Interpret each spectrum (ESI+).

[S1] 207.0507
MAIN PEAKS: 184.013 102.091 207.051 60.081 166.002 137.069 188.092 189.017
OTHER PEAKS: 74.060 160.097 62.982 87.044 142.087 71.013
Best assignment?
Fragments with one fitting formula: 87.044 C4H7O2+, 71.013 C3H3O2+. Elutes at 0.3 min.

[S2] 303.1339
MAIN PEAKS: 162.055 [C9H8NO2+] 86.097 [C5H12N+]
OTHER PEAKS: 142.086 [C7H12NO2+] 303.135 [precursor] 257.181 140.071 [C7H10NO2+] 110.071 239.169 180.102 [C10H14NO2+] 258.110 69.070 [C5H9+] 86.019
Annotation?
Tentative composition C16H19N2O4+. Confidence 0.82. Elutes at 2.7 min.

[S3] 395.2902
MAIN PEAKS: 377.280 [C22H37N2O3+ loss of H2O] 72.081 [C4H10N+] 395.290 [precursor]
OTHER PEAKS: 359.272 70.065 [C4H8N+] 147.081 [C10H11O+] 121.101 [C9H13+] 84.081 [C5H10N+] 228.789 167.067 378.278 212.204 236.084 81.070 [C6H9+]
Identity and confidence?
Likely formula C22H38N2O4 ([M+H]+, ion C22H39N2O4+). Confidence 0.89. Elutes at 3.3 min.

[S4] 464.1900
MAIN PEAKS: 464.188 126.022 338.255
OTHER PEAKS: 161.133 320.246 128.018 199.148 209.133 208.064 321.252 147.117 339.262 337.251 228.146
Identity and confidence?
Fragments with one fitting formula: 161.133 C12H17+, 147.117 C11H15+. Elutes at 3.7 min.

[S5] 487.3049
MAIN PEAKS: 149.096 [C10H13O+] 161.133 [C12H17+] 133.101 [C10H13+] 233.153 [C15H21O2+] 441.300 [C28H41O4+ loss of CH2O2] 159.117 [C12H15+] 187.148 [C14H19+] 469.297 [C29H41O5+ loss of H2O]
OTHER PEAKS: 231.138 [C15H19O2+] 173.133 [C13H17+] 145.101 [C11H13+] 185.133 [C14H17+] 55.055 [C4H7+] 207.137 [C13H19O2+]
Which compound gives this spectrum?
The ion is C29H43O6+. This scan alone may not settle the call. Confidence 0.98. Elutes at 4.5 min.

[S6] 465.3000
MAIN PEAKS: 465.300 [precursor] 159.117 [C12H15+] 447.287 171.117 [C13H15+] 107.086 [C8H11+] 145.101 [C11H13+] 95.086 [C7H11+] 215.143 [C15H19O+] 119.085 [C9H11+] 231.138 [C15H19O2+] 173.133 [C13H17+] 199.148 [C15H19+] 189.128 [C13H17O+] 203.143 [C14H19O+]
Identity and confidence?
Tentative composition C30H41O4+. Confidence 0.89. Elutes at 5.4 min.

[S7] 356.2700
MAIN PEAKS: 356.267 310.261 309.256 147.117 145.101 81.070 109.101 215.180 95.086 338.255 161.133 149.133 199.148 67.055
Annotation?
Fragments with one fitting formula: 161.133 C12H17+, 149.133 C11H17+, 147.117 C11H15+, 145.101 C11H13+, 109.101 C8H13+, 95.086 C7H11+, 81.070 C6H9+, 67.055 C5H7+. Elutes at 5.5 min.

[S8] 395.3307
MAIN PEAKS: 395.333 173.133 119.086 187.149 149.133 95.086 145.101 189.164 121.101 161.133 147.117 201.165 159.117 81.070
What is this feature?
Fragments with one fitting formula: 161.133 C12H17+, 159.117 C12H15+, 149.133 C11H17+, 147.117 C11H15+, 145.101 C11H13+, 121.101 C9H13+, 119.086 C9H11+, 95.086 C7H11+, 81.070 C6H9+. Elutes at 5.9 min.

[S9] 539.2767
MAIN PEAKS: 155.010 [C3H8O5P+] 311.236 293.227 [C22H29+] 497.361 98.984 [H4O4P+] 498.364
OTHER PEAKS: 169.102 [C13H13+] 385.274 [C25H37O3+] 213.163 [C16H21+] 117.070 [C9H9+] 227.179 [C17H23+] 269.226 [C20H29+] 119.086 [C9H11+] 131.085 [C10H11+]
Identity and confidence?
Tentatively the lipid LPG 22:6 (C28H45O9P, [M+H-H2O]+). Confidence 0.57. Elutes at 6.1 min.

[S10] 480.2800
MAIN PEAKS: 126.022 [C2H8NO3S+] 337.251 [C24H33O+] 462.267 [C26H40NO4S+ loss of H2O] 319.242 [C24H31+] 208.064 [C7H14NO4S+] 91.912 192.871
Best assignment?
Tentatively taurohyocholic acid, CC(CCC(=O)NCCS(=O)(=O)O)C1CCC2C3C(O)C(O)C4CC(O)CCC4(C)C3CCC12C or a related isomer (C26H45NO7S, [M+H-2H2O]+). Class: Steroids and steroid derivatives. Confidence 0.61. Elutes at 7.0 min.
Structure candidates for C26H45NO7S [M+H-2H2O]+, most likely first: 23% taurohyocholic acid, CC(CCC(=O)NCCS(=O)(=O)O)C1CCC2C3C(O)C(O)C4CC(O)CCC4(C)C3CCC12C; 3% Taurocholic acid, CC(CCC(=O)NCCS(=O)(=O)O)C1CCC2C3C(O)CC4CC(O)CCC4(C)C3CC(O)C12C; 74% not listed

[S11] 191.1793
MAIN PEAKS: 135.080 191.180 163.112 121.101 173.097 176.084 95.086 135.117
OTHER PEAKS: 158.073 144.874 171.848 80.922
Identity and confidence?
The ion is C14H23+. This scan alone may not settle the call. Elutes at 7.7 min.

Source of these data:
Source: Mus musculus
Instrument: Q Exactive
Setting: chronic disruption of rhythms
Treatment: heat-killed Mycobacterium vaccae immunization (vs vehicle)
Strain: C57BL/6N
Material: feces
Method: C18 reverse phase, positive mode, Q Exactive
Latitude and longitude as deposited: 40.10 N, 107.25 W
Time: day -1
Social defeat: SHC
Project: ONR Primary - Stool
Keywords: GNPS, stool, sleep, metabolomics
